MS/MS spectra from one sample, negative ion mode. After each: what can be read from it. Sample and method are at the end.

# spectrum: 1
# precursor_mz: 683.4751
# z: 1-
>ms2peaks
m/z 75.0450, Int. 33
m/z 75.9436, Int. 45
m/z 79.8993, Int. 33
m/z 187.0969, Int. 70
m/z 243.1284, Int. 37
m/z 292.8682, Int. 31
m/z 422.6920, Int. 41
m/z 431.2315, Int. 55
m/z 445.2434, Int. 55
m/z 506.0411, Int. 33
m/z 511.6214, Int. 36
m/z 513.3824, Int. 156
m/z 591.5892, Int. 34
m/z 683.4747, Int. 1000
Best ion formula, uncertain: C38H67O10-. A better scan would help confirm this. RT = 554 s Collision energy 21.5.

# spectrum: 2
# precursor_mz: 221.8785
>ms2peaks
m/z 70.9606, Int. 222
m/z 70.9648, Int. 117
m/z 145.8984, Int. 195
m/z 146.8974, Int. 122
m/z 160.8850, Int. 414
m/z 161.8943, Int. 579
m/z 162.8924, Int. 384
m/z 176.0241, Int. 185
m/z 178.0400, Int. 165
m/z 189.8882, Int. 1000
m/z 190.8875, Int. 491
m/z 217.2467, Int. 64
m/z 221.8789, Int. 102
Likely inorganic or metal-containing ion. RT = 552 s Collision energy 21.5.

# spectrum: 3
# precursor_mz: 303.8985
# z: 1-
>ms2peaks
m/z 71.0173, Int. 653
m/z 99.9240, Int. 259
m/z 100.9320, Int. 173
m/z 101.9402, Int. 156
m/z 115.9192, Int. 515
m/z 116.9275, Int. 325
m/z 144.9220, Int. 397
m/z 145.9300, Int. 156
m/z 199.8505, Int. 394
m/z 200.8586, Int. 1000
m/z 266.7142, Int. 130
Likely inorganic or metal-containing ion. RT = 554 s Collision energy 21.5.

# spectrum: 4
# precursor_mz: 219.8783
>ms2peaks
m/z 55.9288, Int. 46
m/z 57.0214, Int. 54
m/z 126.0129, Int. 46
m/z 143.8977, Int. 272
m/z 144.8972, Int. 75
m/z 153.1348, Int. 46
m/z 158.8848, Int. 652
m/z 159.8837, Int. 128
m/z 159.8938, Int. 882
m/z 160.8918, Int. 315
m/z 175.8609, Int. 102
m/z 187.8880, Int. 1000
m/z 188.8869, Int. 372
Likely inorganic or metal-containing ion. RT = 552 s Collision energy 21.5.

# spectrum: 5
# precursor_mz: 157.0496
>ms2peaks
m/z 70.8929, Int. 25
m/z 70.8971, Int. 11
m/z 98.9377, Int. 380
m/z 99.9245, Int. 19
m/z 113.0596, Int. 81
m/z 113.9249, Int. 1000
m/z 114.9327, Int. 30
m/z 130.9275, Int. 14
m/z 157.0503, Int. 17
Likely inorganic or metal-containing ion. The spectrum may be mixed. RT = 553 s Collision energy 21.5.

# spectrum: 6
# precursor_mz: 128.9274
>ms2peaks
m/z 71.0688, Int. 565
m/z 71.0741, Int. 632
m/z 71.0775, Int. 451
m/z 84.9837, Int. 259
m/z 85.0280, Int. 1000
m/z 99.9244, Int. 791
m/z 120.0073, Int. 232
Likely inorganic or metal-containing ion. A better scan would help confirm this. The spectrum may be mixed. RT = 554 s Collision energy 21.5.

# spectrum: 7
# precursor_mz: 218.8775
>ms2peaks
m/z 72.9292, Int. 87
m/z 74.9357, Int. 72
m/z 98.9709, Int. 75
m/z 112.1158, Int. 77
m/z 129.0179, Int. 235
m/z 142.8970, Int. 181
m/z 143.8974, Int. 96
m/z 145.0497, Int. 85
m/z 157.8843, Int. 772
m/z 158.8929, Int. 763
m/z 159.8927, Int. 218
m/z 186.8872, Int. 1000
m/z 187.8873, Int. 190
Likely inorganic or metal-containing ion. RT = 554 s Collision energy 21.5.

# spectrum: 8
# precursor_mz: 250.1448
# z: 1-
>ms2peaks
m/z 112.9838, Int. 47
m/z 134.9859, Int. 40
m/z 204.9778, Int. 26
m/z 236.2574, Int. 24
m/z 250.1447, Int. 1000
Likely inorganic or metal-containing ion. A better scan would help confirm this. RT = 552 s Collision energy 21.5.

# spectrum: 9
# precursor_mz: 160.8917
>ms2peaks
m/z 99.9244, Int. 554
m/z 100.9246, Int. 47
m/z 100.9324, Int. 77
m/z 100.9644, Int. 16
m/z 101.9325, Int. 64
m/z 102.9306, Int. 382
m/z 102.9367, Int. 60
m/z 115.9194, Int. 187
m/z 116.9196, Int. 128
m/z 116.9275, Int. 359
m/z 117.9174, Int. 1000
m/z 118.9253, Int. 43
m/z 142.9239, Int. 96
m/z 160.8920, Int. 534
Likely inorganic or metal-containing ion. The spectrum may be mixed. RT = 554 s Collision energy 21.5.

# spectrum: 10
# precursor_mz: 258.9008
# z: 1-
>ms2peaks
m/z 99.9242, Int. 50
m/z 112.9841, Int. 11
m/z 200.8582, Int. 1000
Likely inorganic or metal-containing ion. A better scan would help confirm this. RT = 551 s Collision energy 21.5.

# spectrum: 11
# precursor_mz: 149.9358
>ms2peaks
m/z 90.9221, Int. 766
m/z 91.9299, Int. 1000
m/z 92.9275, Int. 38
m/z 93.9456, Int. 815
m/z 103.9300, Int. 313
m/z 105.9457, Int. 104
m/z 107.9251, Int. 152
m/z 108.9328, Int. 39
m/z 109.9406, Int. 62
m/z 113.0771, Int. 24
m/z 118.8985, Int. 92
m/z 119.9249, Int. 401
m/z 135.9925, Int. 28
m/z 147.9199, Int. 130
Likely inorganic or metal-containing ion. RT = 557 s Collision energy 21.5.

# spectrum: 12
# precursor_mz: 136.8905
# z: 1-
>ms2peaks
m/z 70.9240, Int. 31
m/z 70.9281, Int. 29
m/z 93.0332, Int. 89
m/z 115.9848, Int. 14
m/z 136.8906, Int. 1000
Likely inorganic or metal-containing ion. A better scan would help confirm this. RT = 555 s Collision energy 21.5.

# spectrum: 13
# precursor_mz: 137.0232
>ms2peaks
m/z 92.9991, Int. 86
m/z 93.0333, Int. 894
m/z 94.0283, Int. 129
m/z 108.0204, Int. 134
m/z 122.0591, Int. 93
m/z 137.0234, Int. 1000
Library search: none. Formula: undetermined. Losses from the precursor: CO2 to 93.0333. The spectrum may be mixed. RT = 552 s Collision energy 21.5.

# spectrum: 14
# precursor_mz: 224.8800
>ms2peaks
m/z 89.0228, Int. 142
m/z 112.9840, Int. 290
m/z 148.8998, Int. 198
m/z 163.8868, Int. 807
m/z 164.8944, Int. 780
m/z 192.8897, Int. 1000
Likely inorganic or metal-containing ion. The spectrum may be mixed. RT = 551 s Collision energy 21.5.

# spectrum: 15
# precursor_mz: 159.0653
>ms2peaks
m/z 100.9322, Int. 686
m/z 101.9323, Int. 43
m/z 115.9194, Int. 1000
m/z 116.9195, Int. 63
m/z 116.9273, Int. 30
Likely inorganic or metal-containing ion. The spectrum may be mixed. RT = 555 s Collision energy 21.5.

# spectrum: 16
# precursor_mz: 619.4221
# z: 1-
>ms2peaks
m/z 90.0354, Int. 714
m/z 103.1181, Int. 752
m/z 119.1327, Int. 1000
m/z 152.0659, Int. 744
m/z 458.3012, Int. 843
Best ion formula, uncertain: C36H59O8-. A better scan would help confirm this. Much of the strong signal is not assigned to this ion. RT = 552 s Collision energy 21.5.

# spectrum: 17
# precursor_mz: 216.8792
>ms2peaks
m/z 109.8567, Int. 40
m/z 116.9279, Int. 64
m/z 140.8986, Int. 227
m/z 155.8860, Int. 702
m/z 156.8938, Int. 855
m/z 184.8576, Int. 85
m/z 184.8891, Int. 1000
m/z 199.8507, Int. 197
Likely inorganic or metal-containing ion. RT = 553 s Collision energy 21.5.

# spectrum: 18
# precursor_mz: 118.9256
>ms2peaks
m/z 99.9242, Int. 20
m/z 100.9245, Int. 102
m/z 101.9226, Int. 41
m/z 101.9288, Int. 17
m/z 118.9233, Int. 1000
Likely inorganic or metal-containing ion. The spectrum may be mixed. RT = 552 s Collision energy 21.5.

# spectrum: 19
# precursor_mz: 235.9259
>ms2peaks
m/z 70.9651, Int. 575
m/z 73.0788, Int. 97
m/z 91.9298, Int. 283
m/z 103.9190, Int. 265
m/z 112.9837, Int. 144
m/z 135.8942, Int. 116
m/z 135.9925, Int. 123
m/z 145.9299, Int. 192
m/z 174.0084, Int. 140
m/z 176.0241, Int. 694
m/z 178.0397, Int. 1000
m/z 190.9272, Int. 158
Likely inorganic or metal-containing ion. A better scan would help confirm this. RT = 557 s Collision energy 21.5.

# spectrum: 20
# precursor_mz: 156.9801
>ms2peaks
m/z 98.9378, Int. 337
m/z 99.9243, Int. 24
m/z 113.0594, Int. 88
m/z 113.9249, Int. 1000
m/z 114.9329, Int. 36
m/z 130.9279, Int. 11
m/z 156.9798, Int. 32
Likely inorganic or metal-containing ion. RT = 555 s Collision energy 21.5.

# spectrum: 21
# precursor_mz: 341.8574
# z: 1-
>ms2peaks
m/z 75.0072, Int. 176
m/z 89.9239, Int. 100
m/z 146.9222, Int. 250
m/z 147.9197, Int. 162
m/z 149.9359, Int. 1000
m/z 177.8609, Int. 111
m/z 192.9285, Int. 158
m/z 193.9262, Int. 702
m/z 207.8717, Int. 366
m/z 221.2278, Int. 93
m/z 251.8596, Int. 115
Likely inorganic or metal-containing ion. RT = 552 s Collision energy 21.5.

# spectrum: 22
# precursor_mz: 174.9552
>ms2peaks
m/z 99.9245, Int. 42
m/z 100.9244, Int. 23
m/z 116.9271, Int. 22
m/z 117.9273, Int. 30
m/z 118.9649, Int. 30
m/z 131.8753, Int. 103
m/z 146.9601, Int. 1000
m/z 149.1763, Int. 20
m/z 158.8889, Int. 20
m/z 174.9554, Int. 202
Likely inorganic or metal-containing ion. RT = 555 s Collision energy 21.5.

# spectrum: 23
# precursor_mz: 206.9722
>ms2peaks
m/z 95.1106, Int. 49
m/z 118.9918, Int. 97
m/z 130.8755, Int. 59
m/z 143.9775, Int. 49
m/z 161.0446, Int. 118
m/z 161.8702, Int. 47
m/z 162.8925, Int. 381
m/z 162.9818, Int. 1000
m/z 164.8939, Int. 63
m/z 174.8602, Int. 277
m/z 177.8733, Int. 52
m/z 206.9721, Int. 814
Likely inorganic or metal-containing ion. The spectrum may be mixed. RT = 551 s Collision energy 21.5.

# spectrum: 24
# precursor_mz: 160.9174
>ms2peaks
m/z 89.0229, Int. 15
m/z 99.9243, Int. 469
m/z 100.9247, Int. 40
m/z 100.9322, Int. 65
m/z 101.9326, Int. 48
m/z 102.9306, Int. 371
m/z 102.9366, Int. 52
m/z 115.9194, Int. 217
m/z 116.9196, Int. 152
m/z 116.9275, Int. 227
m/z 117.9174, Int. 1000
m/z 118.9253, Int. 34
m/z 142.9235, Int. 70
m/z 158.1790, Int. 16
Likely inorganic or metal-containing ion. The spectrum may be mixed. RT = 553 s Collision energy 21.5.

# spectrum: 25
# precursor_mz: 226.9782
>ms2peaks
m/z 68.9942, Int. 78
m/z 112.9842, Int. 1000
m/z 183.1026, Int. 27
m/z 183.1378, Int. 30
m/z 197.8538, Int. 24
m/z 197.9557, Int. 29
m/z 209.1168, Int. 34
Likely inorganic or metal-containing ion. A better scan would help confirm this. RT = 557 s Collision energy 21.5.

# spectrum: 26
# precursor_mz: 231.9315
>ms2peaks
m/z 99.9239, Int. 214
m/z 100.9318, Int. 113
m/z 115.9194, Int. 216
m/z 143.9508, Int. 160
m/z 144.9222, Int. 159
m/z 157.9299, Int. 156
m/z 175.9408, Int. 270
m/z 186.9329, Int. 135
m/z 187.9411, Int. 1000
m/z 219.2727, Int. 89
Likely inorganic or metal-containing ion. RT = 553 s Collision energy 21.5.

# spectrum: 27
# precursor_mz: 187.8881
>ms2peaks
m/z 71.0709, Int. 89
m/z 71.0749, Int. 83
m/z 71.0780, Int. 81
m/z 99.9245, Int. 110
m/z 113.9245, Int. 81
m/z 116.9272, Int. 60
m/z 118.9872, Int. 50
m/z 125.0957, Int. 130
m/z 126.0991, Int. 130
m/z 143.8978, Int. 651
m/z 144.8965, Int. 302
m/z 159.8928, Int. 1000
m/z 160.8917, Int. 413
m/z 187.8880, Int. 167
Likely inorganic or metal-containing ion. RT = 553 s Collision energy 21.5.

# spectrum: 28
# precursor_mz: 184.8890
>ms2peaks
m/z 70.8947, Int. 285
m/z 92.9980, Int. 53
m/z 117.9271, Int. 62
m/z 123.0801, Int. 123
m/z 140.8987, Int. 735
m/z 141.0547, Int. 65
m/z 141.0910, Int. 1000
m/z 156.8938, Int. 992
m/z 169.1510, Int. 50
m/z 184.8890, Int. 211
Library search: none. Formula: undetermined. Losses from the precursor: CO to 156.8938, CO2 to 140.8987. The spectrum may be mixed. RT = 556 s Collision energy 21.5.

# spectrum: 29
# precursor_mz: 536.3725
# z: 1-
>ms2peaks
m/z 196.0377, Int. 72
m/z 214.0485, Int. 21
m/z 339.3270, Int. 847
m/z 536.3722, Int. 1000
Tentatively the lipid LPE 22:0 (C27H56NO7P, [M-H]-). RT = 555 s Collision energy 21.5.
Peak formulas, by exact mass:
536.3722 C27H55NO7P- (precursor)
339.3270 C22H43O2-
196.0377 C5H11NO5P-

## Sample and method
Species: Solanum lycopersicum
MS platform: Thermo Q Exactive Plus Orbitrap
Study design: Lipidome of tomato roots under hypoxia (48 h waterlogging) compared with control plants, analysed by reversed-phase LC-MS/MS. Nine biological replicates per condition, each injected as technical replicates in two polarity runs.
Method: C30 reversed phase, negative mode
Material: roots
Extract: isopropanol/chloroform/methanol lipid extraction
Treatment: control (no waterlogging)
Strain: Moneymaker
Study: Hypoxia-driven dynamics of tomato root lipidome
